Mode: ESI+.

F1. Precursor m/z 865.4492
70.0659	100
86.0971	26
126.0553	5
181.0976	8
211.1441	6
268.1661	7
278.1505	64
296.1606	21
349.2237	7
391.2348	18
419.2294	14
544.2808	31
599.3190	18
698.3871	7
Best ion formula, uncertain: C40H65N8O11S+. Estimated probability 0.77. tR 538 s.
Peak assignments: m/z 70.0659 C4H8N+; m/z 86.0971 C5H12N+; m/z 126.0553 C6H8NO2+; m/z 211.1441 C11H19N2O2+; m/z 268.1661 C13H22N3O3+; m/z 278.1505 C14H20N3O3+

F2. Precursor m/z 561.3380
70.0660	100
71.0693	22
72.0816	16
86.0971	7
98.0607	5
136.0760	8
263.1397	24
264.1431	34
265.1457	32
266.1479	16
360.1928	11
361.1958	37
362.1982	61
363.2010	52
Fragments with one fitting formula: 136.0760 C8H10NO+, 98.0607 C5H8NO+, 86.0971 C5H12N+. tR 516 s.

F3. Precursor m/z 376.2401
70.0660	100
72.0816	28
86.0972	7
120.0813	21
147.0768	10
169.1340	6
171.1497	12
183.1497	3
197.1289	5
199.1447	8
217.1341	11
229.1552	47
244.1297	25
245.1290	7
Fragments with one fitting formula: 171.1497 C9H19N2O+, 169.1340 C9H17N2O+, 147.0768 C5H11N2O3+, 120.0813 C8H10N+, 86.0972 C5H12N+. tR 529 s.

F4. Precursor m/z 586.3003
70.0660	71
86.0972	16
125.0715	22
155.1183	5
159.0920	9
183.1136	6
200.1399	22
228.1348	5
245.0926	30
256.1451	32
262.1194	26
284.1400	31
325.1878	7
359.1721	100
Likely formula C28H39N7O7 ([M+H]+, ion C28H40N7O7+). Estimated probability 0.90. tR 526 s.
Peak assignments: m/z 70.0660 C4H8N+; m/z 86.0972 C5H12N+; m/z 125.0715 C6H9N2O+; m/z 155.1183 C8H15N2O+; m/z 159.0920 C10H11N2+; m/z 183.1136 C9H15N2O2+; m/z 200.1399 C9H18N3O2+; m/z 228.1348 C10H18N3O3+; m/z 245.0926 C13H13N2O3+; m/z 256.1451 C15H18N3O+; m/z 262.1194 C13H16N3O3+; m/z 284.1400 C16H18N3O2+; m/z 325.1878 C15H25N4O4+; m/z 359.1721 C18H23N4O4+
Structure candidates for C28H39N7O7 [M+H]+, most likely first: CCC(C)C(NC(=O)C(N)CC(N)=O)C(=O)N1CCCC1C(=O)NC(Cc1c[nH]c2ccccc12)C(=O)NCC(=O)O (in silico): 9%; CC(C)CC(NC(=O)C(N)CC(N)=O)C(=O)N1CCCC1C(=O)NC(Cc1c[nH]c2ccccc12)C(=O)NCC(=O)O (in silico): 4%; none of these: 87%

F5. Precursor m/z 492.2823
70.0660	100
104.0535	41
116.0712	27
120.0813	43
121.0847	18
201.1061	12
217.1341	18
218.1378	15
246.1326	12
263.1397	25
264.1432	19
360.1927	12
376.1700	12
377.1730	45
Fragments with one fitting formula: 120.0813 C8H10N+, 116.0712 C5H10NO2+. tR 526 s.

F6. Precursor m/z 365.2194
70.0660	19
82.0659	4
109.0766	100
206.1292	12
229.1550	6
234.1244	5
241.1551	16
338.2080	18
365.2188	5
Likely formula C18H28N4O4 ([M+H]+, ion C18H29N4O4+). Estimated probability 0.74. tR 536 s.
Peak assignments: m/z 70.0660 C4H8N+; m/z 82.0659 C5H8N+; m/z 109.0766 C6H9N2+; m/z 206.1292 C11H16N3O+ (C7H13NO3 lost); m/z 229.1550 C11H21N2O3+ (C7H8N2O lost); m/z 234.1244 C12H16N3O2+ (C6H13NO2 lost); m/z 241.1551 C12H21N2O3+ (C6H8N2O lost); m/z 338.2080 C17H28N3O4+ (HCN lost); m/z 365.2188 precursor

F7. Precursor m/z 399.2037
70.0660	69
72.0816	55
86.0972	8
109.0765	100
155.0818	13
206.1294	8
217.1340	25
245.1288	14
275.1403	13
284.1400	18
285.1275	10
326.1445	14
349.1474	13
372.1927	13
Likely formula C21H26N4O4 ([M+H]+, ion C21H27N4O4+). This scan alone may not settle the call. Estimated probability 0.72. tR 536 s.
Peak assignments: m/z 70.0660 C4H8N+; m/z 72.0816 C4H10N+; m/z 86.0972 C5H12N+; m/z 109.0765 C6H9N2+; m/z 155.0818 C7H11N2O2+; m/z 206.1294 C11H16N3O+ (C10H11NO3 lost); m/z 217.1340 C13H17N2O+ (C8H10N2O3 lost); m/z 245.1288 C14H17N2O2+ (C7H10N2O2 lost); m/z 275.1403 C15H19N2O3+ (C6H8N2O lost); m/z 284.1400 C16H18N3O2+ (C5H9NO2 lost); m/z 285.1275 C19H15N3+•; m/z 372.1927 C20H26N3O4+ (HCN lost)

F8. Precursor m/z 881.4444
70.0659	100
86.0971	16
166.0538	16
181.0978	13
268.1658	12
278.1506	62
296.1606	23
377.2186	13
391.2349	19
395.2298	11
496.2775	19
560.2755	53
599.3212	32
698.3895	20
Fragments with one fitting formula: 86.0971 C5H12N+. tR 510 s.

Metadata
Source: Pseudomonas vranovensis
MS platform: Q Exactive
Preparation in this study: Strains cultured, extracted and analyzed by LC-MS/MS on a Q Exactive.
Run details: strain: T-26
Title: Tiny Earth JGI strains Batch 1
MassIVE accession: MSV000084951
